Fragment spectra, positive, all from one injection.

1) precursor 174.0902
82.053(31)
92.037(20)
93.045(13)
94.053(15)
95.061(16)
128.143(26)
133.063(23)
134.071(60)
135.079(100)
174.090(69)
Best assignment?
No confident formula. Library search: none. Eluted at 10.5 min.

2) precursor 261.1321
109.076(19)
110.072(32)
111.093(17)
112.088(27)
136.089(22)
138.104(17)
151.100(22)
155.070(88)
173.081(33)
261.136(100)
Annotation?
Ion formula probably C12H21O6+. (p = 0.56). Eluted at 10.4 min.
Peak assignments: 155.070: C8H11O3+ loss of C4H10O3; 173.081: C8H13O4+ loss of C4H8O2; 261.136: C12H21O6+ (precursor)
Chance of each structure for C12H22O7 [M+H-H2O]+: O=C(CCCCC(=O)OCCOCCO)OCCO (20%); 6-[2-[2-(2-hydroxyethoxy)ethoxy]ethoxy]-6-oxohexanoic acid, O=C(O)CCCCC(=O)OCCOCCOCCO (10%); other (70%)

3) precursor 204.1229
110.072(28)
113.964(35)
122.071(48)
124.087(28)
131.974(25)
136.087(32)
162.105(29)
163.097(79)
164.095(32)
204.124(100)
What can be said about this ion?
Composition C10H14N5+; not identified further. A better scan would help confirm this. (p = 0.93). Eluted at 10.5 min.
Peak assignments: 110.072: C5H8N3+ loss of C5H6N2; 122.071: C6H8N3+ loss of C4H6N2; 124.087: C6H10N3+ loss of C4H4N2; 136.087: C7H10N3+ loss of C3H4N2; 162.105: C9H12N3+ loss of CH2N2; 163.097: C8H11N4+ loss of C2H3N; 164.095: C7H10N5+ loss of C3H4; 204.124: C10H14N5+ (precursor)

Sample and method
Organism: Homo sapiens
Acquired on: Q Exactive
Preparation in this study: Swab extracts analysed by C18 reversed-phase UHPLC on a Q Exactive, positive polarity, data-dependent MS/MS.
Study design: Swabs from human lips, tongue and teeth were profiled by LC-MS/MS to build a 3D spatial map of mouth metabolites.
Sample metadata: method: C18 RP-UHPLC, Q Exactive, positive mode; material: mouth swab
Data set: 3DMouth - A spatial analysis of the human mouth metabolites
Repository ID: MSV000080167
